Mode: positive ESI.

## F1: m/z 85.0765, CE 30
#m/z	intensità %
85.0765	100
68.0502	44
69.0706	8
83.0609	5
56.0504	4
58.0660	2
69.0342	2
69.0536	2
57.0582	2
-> Tentative composition C4H9N2+. (p = 0.73). RT = 900 s.
Annotated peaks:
- 56.0504 C3H6N+
- 58.0660 C3H8N+
- 68.0502 C4H6N+
- 85.0765 precursor

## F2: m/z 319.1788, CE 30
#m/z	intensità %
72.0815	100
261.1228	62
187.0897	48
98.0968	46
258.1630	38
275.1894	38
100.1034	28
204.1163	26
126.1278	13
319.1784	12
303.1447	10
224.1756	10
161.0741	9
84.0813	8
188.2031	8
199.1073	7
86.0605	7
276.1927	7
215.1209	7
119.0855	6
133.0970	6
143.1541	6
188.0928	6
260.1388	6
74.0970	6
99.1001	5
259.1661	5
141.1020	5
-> Losses from the precursor: CO2 to 275.1894. Small ions: 143.1541 C8H19N2+, 133.0970 C5H13N2O2+, 126.1278 C8H16N+, 119.0855 C9H11+, 98.0968 C6H12N+, 86.0605 C4H8NO+, 84.0813 C5H10N+, 74.0970 C4H12N+, 72.0815 C4H10N+. RT = 901 s

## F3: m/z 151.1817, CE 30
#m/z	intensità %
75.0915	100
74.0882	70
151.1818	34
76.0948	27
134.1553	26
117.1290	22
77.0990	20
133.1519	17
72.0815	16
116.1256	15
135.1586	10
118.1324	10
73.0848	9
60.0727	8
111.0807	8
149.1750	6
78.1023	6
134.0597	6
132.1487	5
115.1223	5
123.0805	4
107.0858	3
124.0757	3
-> Losses from the precursor: NH3 to 134.1553. RT = 902 s

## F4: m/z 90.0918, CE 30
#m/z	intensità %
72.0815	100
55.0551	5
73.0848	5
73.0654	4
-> Losses from the precursor: H2O to 72.0815. Small ions: 72.0815 C4H10N+. RT = 906 s

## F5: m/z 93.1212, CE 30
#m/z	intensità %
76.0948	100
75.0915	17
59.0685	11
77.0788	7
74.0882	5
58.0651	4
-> Losses from the precursor: NH3 to 76.0948. RT = 908 s

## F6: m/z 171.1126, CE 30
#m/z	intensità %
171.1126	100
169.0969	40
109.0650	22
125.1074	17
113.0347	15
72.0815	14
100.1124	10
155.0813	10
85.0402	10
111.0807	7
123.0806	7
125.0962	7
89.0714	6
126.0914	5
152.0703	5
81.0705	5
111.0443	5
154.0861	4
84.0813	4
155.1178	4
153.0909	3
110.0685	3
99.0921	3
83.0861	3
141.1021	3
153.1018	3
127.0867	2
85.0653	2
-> Composition C8H15N2O2+; not identified further. (p = 0.99). RT = 909 s.
Annotated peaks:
- 72.0815 C4H10N+
- 81.0705 C6H9+
- 83.0861 C6H11+
- 84.0813 C5H10N+
- 85.0402 C3H5N2O+
- 85.0653 C5H9O+
- 89.0714 C3H9N2O+
- 99.0921 C5H11N2+
- 100.1124 C6H14N+
- 109.0650 C7H9O+
- 111.0443 C6H7O2+
- 111.0807 C7H11O+
- 113.0347 C4H5N2O2+
- 125.1074 C7H13N2+
- 126.0914 C7H12NO+
- 127.0867 C6H11N2O+
- 141.1021 C7H13N2O+
- 153.1018 C8H13N2O+
- 154.0861 C8H12NO2+
- 155.0813 C7H11N2O2+
- 171.1126 precursor

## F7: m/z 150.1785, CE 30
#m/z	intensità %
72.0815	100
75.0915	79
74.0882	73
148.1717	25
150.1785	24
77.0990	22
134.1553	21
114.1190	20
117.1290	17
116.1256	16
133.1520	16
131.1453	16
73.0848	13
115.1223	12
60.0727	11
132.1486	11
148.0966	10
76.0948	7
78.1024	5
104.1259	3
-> Losses from the precursor: NH3 to 133.1520. RT = 910 s

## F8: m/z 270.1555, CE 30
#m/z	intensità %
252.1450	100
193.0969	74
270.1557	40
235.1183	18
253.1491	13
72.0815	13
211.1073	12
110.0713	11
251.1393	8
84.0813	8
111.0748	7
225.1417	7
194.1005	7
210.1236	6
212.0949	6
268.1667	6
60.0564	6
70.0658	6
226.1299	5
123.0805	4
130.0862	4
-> Tentative composition C11H20N5O3+. (p = 0.56). RT = 910 s.
Annotated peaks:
- 70.0658 C4H8N+
- 72.0815 C4H10N+
- 84.0813 C5H10N+
- 110.0713 C5H8N3+
- 123.0805 C8H11O+
- 193.0969 C10H13N2O2+
- 210.1236 C10H16N3O2+
- 211.1073 C10H15N2O3+
- 226.1299 C9H16N5O2+
- 235.1183 C11H15N4O2+
- 252.1450 C11H18N5O2+
- 270.1557 precursor
Ranked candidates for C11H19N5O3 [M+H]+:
- N=C(N)NCCCC1NC(=O)C2(O)CCCN2C1=O (in silico), p=12%
- something else, p=88%

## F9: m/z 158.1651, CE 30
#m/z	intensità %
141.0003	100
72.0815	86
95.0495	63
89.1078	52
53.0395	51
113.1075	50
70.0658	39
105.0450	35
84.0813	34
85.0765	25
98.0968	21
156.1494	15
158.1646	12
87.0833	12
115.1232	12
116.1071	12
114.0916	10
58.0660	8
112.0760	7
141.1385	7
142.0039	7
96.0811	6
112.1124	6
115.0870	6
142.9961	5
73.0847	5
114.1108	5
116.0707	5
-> Composition C8H20N3+; not identified further. (p = 0.92) The spectrum may be mixed. RT = 911 s.
Annotated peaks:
- 53.0395 C4H5+
- 58.0660 C3H8N+
- 70.0658 C4H8N+
- 72.0815 C4H10N+
- 84.0813 C5H10N+
- 85.0765 C4H9N2+
- 89.1078 C4H13N2+
- 98.0968 C6H12N+
- 112.1124 C7H14N+
- 113.1075 C6H13N2+
- 115.1232 C6H15N2+
- 141.1385 C8H17N2+
- 158.1646 precursor

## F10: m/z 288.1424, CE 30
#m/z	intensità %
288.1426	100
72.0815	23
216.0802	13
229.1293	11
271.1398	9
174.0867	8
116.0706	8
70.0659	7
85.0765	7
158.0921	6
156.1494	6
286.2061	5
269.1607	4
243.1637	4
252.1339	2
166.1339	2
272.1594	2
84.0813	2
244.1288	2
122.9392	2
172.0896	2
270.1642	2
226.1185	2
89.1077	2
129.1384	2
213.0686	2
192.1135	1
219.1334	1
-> C12H19N5NaO2+; most likely C12H19N5O2 as [M+Na]+. No structure assigned. Class: Carboxylic acids and derivatives. Another ion of the same compound would help confirm this. (p = 0.71). RT = 912 s.
Annotated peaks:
- 70.0659 C4H8N+
- 72.0815 C4H10N+
- 84.0813 C5H10N+
- 85.0765 C4H9N2+
- 89.1077 C4H13N2+
- 116.0706 C5H10NO2+
- 129.1384 C7H17N2+
- 156.1494 C8H18N3+
- 158.0921 C6H12N3O2+
- 166.1339 C9H16N3+
- 192.1135 C10H14N3O+
- 229.1293 C10H16N5Na+•
- 271.1398 C12H18N5NaO+•
- 288.1426 precursor

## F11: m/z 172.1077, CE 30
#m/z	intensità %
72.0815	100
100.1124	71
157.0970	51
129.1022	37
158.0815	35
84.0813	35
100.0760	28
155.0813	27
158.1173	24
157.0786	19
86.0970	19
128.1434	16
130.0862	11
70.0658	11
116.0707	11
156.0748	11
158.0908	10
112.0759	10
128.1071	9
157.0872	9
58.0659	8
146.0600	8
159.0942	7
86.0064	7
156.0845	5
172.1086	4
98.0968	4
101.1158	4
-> C7H14N3O2+; most likely C7H13N3O2 as [M+H]+. No structure assigned. (p = 0.84) The spectrum may be mixed. RT = 912 s.
Annotated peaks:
- 58.0659 C3H8N+
- 70.0658 C4H8N+
- 72.0815 C4H10N+
- 84.0813 C5H10N+
- 86.0970 C5H12N+
- 100.0760 C5H10NO+
- 100.1124 C6H14N+
- 112.0759 C6H10NO+
- 116.0707 C5H10NO2+
- 129.1022 C6H13N2O+
- 130.0862 C6H12NO2+
- 155.0813 C7H11N2O2+
- 172.1086 precursor
Ranked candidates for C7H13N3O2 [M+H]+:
- N-(2-aminoacetyl)pyrrolidine-2-carboxamide, NCC(=O)NC(=O)C1CCCN1, p=19%
- something else, p=81%

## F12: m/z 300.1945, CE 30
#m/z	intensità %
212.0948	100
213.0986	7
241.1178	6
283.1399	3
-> Unknown. RT = 913 s

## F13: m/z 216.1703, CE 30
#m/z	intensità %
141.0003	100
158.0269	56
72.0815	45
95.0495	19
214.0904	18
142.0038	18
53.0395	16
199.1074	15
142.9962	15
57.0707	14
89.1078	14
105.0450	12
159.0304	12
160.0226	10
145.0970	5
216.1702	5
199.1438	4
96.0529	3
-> Small ions: 145.0970 C6H13N2O2+, 89.1078 C4H13N2+, 72.0815 C4H10N+. The spectrum may be mixed. RT = 914 s

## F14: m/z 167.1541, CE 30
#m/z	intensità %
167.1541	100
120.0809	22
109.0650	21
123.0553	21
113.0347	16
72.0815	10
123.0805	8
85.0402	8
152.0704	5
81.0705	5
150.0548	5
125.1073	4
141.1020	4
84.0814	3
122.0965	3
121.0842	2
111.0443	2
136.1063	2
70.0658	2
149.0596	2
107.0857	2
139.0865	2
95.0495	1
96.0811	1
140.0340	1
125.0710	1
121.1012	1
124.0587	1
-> Composition C10H19N2+; not identified further. Another ion of the same compound would help confirm this. The spectrum may be mixed. RT = 914 s

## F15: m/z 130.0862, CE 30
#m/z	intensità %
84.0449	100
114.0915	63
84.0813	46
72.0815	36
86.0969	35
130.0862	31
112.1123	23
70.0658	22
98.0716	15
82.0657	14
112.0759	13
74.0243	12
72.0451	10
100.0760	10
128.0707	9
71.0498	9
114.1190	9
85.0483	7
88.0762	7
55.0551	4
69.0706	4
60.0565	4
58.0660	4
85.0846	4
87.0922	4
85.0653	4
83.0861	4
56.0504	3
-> C6H12NO2+; most likely C6H11NO2 as [M+H]+. No structure assigned. (p = 0.87) The spectrum may be mixed. RT = 921 s.
Annotated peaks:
- 55.0551 C4H7+
- 58.0660 C3H8N+
- 69.0706 C5H9+
- 70.0658 C4H8N+
- 71.0498 C4H7O+
- 72.0451 C3H6NO+
- 72.0815 C4H10N+
- 74.0243 C2H4NO2+
- 82.0657 C5H8N+
- 84.0449 C4H6NO+
- 84.0813 C5H10N+
- 86.0969 C5H12N+
- 88.0762 C4H10NO+
- 100.0760 C5H10NO+
- 112.0759 C6H10NO+
- 130.0862 precursor

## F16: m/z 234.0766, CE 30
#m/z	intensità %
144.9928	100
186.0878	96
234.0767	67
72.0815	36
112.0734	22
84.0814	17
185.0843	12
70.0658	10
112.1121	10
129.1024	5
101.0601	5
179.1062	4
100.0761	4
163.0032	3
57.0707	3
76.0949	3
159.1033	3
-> Tentative composition C7H17NNaO4S+. Another ion of the same compound would help confirm this. (p = 0.76). RT = 925 s.
Annotated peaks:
- 70.0658 C4H8N+
- 72.0815 C4H10N+
- 84.0814 C5H10N+
- 100.0761 C5H10NO+
- 101.0601 C5H9O2+
- 112.0734 C4H11NNaO+
- 112.1121 C7H14N+
- 144.9928 C3H6NaO3S+
- 234.0767 precursor

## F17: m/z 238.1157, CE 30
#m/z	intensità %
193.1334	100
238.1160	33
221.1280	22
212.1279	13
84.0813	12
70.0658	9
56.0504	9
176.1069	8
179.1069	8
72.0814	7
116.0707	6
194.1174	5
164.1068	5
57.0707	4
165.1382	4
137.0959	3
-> Composition C9H17N3NaO3+; not identified further. Another ion of the same compound would help confirm this. Some main peaks are unassigned, so the spectrum may be mixed. RT = 928 s

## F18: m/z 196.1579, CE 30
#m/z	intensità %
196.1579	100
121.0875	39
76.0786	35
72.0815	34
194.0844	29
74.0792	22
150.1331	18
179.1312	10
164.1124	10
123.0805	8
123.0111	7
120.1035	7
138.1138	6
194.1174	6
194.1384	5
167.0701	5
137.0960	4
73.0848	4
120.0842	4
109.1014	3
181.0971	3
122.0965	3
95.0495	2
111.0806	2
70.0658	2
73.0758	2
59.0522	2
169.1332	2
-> Losses from the precursor: NH3 to 179.1312. Small ions: 137.0960 C9H13O+, 123.0805 C8H11O+, 122.0965 C8H12N+. RT = 929 s

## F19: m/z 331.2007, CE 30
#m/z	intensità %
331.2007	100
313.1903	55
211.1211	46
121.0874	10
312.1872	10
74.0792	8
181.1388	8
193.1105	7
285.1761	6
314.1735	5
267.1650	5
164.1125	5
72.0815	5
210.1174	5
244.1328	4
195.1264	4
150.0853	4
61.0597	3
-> Losses from the precursor: H2O to 313.1903. Formula candidates: C19H27N2O3+, score 0.97. Top candidate: [M+H]+ of C19H26N2O3. Under C19H27N2O3+: fragments: 313.1903 C19H25N2O2+, 244.1328 C15H18NO2+, 72.0815 C4H10N+. RT = 932 s

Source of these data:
Source: Mus musculus gut microbiota
Mass spectrometer: Thermo Q Exactive Orbitrap
Study design: Fecal microbiota from mice were cultured anaerobically with 13C-labelled inulin or 13C-cellulose to trace fiber-derived metabolites. The design pairs each mouse sample across the two fibers, and the culture medium was analysed by stable isotope-resolved metabolomics.
This injection: time: 24 h; treatment: 13C-inulin; material: culture medium of fecal microbiota; dose: 4 g/L; method: HILIC positive mode
Project: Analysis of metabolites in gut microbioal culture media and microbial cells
